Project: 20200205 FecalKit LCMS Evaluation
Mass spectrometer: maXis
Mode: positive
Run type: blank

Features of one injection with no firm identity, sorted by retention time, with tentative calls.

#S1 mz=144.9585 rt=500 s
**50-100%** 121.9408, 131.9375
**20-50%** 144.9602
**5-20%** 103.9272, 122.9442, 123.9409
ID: Likely inorganic or metal-containing ion.

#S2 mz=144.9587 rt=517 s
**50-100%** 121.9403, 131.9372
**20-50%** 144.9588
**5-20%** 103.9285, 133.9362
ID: Likely inorganic or metal-containing ion.

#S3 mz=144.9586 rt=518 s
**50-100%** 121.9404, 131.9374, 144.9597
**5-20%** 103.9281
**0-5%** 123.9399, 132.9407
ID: Likely inorganic or metal-containing ion.

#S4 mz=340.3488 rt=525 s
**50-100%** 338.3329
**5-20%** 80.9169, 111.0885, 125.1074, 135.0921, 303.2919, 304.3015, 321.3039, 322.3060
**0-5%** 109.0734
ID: Fragments with one fitting formula: 135.0921 C8H11N2+, 125.1074 C7H13N2+. No confident formula. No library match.

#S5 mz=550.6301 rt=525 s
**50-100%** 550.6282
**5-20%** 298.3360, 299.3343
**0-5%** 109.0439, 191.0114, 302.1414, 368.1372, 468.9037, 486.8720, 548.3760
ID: Ion formula probably C38H80N+.

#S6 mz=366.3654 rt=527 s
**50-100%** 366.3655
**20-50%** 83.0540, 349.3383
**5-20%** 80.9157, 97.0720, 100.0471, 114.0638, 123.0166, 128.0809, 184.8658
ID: Precursor loses NH3 to 349.3383. No confident formula. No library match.

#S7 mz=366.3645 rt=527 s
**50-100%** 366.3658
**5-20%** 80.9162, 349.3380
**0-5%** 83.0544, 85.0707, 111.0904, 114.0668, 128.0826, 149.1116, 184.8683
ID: No confident formula. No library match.

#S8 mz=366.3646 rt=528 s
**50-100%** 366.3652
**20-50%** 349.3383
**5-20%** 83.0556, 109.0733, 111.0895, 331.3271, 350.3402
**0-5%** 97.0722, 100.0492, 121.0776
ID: Precursor loses H2O + NH3 to 331.3271. No confident formula. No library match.

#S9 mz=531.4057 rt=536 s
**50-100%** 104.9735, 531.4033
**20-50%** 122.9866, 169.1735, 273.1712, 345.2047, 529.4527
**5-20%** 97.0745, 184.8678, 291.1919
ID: Ion formula probably C33H55O5+. Much of the strong signal is not assigned to this ion.

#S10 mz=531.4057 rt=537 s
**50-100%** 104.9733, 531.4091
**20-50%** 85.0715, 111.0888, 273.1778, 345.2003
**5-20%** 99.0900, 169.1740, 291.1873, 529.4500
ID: No confident formula. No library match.

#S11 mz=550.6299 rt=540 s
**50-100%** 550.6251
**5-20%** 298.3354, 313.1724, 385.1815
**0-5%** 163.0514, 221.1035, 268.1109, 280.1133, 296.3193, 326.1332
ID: Ion formula probably C38H80N+.

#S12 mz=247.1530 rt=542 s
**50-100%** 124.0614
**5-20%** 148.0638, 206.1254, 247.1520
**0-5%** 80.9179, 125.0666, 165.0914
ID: No confident formula. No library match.

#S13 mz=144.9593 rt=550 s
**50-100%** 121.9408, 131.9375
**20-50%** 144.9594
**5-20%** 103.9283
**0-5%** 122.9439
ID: Likely inorganic or metal-containing ion.

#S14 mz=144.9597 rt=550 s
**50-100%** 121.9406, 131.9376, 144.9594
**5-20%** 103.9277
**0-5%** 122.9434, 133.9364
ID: Likely inorganic or metal-containing ion.

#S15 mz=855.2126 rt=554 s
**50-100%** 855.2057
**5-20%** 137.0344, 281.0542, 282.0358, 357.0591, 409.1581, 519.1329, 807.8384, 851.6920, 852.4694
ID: Ion formula probably C42H40NaO18+. This scan alone may not settle the call.

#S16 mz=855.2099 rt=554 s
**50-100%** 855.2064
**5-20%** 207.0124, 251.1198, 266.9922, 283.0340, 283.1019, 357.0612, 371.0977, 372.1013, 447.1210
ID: Ion formula probably C42H40NaO18+. This scan alone may not settle the call.

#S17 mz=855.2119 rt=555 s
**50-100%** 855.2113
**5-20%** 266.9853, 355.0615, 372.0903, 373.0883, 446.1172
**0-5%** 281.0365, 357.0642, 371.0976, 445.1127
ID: Ion formula probably C42H40NaO18+. This scan alone may not settle the call.

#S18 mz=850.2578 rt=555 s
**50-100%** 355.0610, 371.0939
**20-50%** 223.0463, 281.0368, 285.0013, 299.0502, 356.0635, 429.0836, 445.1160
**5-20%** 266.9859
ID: Ion formula probably C42H44NO18+. This ion alone may not settle the call.

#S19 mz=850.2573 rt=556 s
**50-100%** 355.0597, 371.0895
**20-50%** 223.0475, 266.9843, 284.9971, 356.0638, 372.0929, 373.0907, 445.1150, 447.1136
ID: Ion formula probably C42H44NO18+. This ion alone may not settle the call.

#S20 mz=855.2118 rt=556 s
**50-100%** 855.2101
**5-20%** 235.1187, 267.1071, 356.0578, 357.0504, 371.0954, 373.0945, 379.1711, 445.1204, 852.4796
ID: Ion formula probably C42H40NaO18+. This scan alone may not settle the call.

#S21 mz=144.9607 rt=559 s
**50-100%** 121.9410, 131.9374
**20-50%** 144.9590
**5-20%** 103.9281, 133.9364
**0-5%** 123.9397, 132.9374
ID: Likely inorganic or metal-containing ion.

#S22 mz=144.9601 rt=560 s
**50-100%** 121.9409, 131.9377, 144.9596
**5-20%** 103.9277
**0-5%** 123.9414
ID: Likely inorganic or metal-containing ion.

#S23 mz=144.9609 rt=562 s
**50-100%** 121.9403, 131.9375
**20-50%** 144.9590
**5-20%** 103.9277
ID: Likely inorganic or metal-containing ion.

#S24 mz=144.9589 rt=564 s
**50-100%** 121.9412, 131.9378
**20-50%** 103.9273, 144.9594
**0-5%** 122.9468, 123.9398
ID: Likely inorganic or metal-containing ion.

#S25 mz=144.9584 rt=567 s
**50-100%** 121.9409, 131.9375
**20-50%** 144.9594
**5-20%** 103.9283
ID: Likely inorganic or metal-containing ion.

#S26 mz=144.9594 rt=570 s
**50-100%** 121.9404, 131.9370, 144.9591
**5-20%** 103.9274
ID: Likely inorganic or metal-containing ion.

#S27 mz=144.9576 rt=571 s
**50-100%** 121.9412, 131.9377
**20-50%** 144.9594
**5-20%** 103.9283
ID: Likely inorganic or metal-containing ion.

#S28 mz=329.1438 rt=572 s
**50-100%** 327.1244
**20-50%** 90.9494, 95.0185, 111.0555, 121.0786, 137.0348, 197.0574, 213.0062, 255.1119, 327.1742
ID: Fragments with one fitting formula: 111.0555 C5H7N2O+. No confident formula. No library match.

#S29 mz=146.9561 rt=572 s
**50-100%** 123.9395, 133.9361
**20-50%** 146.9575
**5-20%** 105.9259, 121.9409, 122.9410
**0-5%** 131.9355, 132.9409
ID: Likely inorganic or metal-containing ion.

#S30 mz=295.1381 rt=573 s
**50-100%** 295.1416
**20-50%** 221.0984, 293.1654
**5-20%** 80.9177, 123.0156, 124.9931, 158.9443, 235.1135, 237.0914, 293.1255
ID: No confident formula. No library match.
